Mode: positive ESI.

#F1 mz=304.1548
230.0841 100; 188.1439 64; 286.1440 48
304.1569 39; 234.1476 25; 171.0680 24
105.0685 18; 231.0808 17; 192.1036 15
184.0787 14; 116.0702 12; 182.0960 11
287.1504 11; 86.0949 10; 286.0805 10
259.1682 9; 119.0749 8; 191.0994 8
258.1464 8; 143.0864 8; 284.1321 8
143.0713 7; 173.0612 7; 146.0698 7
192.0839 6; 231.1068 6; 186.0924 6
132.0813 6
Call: Composition C17H22NO4+; not identified further. This scan alone may not settle the call. RT = 3.1 min

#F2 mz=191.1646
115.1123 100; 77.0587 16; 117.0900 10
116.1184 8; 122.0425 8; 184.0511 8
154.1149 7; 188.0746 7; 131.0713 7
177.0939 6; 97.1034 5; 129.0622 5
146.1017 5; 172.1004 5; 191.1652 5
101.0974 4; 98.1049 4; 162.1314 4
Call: C10H23O3+; most likely C10H22O3 as [M+H]+. No structure assigned. This scan alone may not settle the call. (p = 0.92). RT = 3.1 min.
Structure candidates for C10H22O3 [M+H]+, most likely first: 1-(1-butoxypropan-2-yloxy)propan-2-ol, CCCCOCC(C)OCC(C)O: 27%; not listed: 73%
Peak assignments: 77.0587 C3H9O2+ (loss of C7H14O); 115.1123 C7H15O+ (loss of C3H8O2); 191.1652 precursor

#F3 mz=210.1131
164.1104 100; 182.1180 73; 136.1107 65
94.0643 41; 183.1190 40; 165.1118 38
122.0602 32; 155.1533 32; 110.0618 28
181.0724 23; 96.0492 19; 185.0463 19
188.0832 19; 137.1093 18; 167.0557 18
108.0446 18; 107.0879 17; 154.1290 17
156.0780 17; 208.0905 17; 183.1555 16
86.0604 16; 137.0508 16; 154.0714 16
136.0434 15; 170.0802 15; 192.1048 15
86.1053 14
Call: Composition C11H16NO3+; not identified further. RT = 3.2 min

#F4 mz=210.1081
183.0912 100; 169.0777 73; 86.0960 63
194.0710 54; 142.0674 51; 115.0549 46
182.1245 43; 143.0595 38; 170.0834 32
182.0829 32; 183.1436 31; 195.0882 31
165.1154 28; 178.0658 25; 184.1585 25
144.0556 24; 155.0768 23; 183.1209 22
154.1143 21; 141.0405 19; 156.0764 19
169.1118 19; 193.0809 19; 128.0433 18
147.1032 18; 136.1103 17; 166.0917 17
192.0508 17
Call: Losses from the precursor: NH3 to 193.0809, 3 H2O to 156.0764. By mass alone: 86.0960 C5H12N+. No confident formula. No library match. RT = 3.2 min

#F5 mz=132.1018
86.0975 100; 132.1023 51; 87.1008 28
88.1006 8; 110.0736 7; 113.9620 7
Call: Composition C6H14NO2+; not identified further. This scan alone may not settle the call. RT = 3.2 min

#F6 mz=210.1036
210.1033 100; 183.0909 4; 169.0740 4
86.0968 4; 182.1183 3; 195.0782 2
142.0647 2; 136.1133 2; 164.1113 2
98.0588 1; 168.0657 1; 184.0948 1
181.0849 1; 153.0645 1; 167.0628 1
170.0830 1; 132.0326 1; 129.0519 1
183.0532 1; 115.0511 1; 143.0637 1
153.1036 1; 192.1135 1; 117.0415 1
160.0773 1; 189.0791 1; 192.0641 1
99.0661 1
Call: Best ion formula, uncertain: C13H12N3+. RT = 3.2 min

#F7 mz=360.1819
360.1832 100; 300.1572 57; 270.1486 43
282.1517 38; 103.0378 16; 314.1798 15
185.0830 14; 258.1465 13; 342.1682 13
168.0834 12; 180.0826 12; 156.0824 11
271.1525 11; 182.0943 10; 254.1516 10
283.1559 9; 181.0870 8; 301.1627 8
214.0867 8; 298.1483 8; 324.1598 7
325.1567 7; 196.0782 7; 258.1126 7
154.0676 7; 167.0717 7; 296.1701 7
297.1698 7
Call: Losses from the precursor: 2 H2O to 324.1598. No confident formula. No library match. RT = 3.2 min

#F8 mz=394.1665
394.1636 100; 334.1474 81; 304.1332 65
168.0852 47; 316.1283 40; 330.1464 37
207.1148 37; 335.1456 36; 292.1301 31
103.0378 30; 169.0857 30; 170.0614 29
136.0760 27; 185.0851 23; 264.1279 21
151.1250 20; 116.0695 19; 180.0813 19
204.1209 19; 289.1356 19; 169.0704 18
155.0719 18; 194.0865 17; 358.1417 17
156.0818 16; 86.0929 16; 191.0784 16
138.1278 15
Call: Best ion formula, uncertain: C23H24NO5+. This scan alone may not settle the call. RT = 3.2 min

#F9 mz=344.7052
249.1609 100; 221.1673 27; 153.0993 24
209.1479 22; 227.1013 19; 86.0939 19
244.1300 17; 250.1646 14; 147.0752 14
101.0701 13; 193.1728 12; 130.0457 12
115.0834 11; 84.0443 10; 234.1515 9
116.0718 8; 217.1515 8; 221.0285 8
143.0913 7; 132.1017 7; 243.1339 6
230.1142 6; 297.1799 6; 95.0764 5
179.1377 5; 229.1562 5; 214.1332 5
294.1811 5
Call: By mass alone: 132.1017 C6H14NO2+, 84.0443 C4H6NO+. No confident formula. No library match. RT = 3.2 min

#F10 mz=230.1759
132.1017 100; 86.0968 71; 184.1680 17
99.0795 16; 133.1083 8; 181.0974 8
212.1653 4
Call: C12H24NO3+; most likely C12H23NO3 as [M+H]+. No structure assigned. This scan alone may not settle the call. (p = 0.92). RT = 3.2 min.
Peak assignments: 86.0968 C5H12N+ (loss of C7H12O3); 99.0795 C6H11O+ (loss of C6H13NO2); 132.1017 C6H14NO2+ (loss of C6H10O); 212.1653 C12H22NO2+ (loss of H2O)

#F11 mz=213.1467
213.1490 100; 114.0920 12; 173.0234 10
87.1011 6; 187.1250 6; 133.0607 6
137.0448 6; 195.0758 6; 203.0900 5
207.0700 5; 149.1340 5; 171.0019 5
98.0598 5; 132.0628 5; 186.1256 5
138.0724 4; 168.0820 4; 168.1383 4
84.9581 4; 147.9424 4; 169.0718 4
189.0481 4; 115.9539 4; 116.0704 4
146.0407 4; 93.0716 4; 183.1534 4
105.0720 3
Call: By mass alone: 168.1383 C10H18NO+. No confident formula. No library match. RT = 3.2 min

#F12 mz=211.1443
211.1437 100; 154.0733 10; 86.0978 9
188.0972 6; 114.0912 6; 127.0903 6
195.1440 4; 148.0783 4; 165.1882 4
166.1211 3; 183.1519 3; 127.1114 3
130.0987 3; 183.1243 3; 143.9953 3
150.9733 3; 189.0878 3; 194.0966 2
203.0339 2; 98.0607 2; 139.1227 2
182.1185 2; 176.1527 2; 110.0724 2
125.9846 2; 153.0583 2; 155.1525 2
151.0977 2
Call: Tentatively Cyclo(proline-leucine), CC(C)CC1NC(=O)C2CCCN2C1=O or a related isomer (C11H18N2O2, [M+H]+). RT = 3.2 min

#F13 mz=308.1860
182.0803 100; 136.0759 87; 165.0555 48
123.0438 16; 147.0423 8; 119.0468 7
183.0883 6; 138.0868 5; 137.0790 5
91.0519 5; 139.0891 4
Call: Likely Tyr-C8:0, CCCCCCCC(=O)NC(Cc1ccc(O)cc1)C(=O)O or a close isomer (C17H25NO4, [M+H]+). This scan alone may not settle the call. (p = 0.70). RT = 3.3 min.
Structure candidates for C17H25NO4 [M+H]+, most likely first: Tyr-C8:0, CCCCCCCC(=O)NC(Cc1ccc(O)cc1)C(=O)O: 37%; not listed: 63%
Peak assignments: 123.0438 C7H7O2+ (loss of C10H19NO2); 136.0759 C8H10NO+ (loss of C9H16O3); 165.0555 C9H9O3+ (loss of C8H17NO); 182.0803 C9H12NO3+ (loss of C8H14O)

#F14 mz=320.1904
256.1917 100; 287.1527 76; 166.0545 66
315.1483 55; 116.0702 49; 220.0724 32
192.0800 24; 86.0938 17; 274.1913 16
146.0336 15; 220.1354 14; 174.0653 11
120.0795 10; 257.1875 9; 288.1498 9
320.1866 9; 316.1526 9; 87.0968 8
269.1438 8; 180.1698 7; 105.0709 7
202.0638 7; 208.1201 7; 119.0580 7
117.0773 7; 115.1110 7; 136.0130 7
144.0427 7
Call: Best ion formula, uncertain: C15H30NO4S+. This scan alone may not settle the call. RT = 3.3 min

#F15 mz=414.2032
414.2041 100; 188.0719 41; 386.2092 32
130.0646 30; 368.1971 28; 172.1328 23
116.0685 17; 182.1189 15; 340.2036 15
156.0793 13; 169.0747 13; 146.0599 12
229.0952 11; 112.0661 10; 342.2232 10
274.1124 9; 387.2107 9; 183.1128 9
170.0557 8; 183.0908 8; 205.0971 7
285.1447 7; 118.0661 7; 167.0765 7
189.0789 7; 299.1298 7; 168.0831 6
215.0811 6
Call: C22H28N3O5+; most likely C22H27N3O5 as [M+H]+. No structure assigned. RT = 3.3 min

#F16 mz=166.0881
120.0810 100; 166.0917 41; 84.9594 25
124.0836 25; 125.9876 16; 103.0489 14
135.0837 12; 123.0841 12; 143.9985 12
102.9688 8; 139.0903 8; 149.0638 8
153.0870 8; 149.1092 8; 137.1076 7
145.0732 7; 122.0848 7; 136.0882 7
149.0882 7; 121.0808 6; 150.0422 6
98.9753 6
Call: By mass alone: 120.0810 C8H10N+. No confident formula. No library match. RT = 3.3 min

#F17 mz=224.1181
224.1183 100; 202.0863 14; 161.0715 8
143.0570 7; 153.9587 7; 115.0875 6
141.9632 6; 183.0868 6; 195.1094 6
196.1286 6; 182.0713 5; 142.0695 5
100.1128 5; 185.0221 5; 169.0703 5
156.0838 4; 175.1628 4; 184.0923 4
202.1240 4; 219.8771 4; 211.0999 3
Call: Best ion formula, uncertain: C14H14N3+. This scan alone may not settle the call. RT = 3.3 min

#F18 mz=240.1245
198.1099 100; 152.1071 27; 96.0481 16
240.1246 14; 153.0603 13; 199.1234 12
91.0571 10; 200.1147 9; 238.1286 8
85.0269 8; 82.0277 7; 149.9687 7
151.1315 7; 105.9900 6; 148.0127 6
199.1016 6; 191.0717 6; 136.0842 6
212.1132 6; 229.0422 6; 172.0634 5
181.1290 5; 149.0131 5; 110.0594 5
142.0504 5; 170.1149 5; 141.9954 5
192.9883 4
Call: Composition C12H18NO4+; not identified further. This scan alone may not settle the call. Much of the strong signal is not assigned to this ion. RT = 3.4 min

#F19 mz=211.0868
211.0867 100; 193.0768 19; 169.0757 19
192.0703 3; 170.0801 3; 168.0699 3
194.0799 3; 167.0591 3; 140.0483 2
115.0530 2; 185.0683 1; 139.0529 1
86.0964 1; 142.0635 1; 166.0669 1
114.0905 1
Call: C13H11N2O+; most likely C13H10N2O as [M+H]+. No structure assigned. This scan alone may not settle the call. (p = 0.87). RT = 3.4 min.
Structure candidates for C13H10N2O [M+H]+, most likely first: 1-acetyl beta carboline, CC(=O)c1nccc2c1[nH]c1ccccc12: 38%; not listed: 62%
Peak assignments: 169.0757 C11H9N2+ (loss of C2H2O); 193.0768 C13H9N2+ (loss of H2O); 211.0867 precursor

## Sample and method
Organism: Escherichia coli
Mass spectrometer: maXis 4G
Preparation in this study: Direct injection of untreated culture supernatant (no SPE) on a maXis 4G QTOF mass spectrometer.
Run details: setting: American Gut bloom isolates; extract: untreated, no SPE; material: culture supernatant; method: direct injection, maXis 4G
Data set: AMG Bloom Attack untreated supernatant
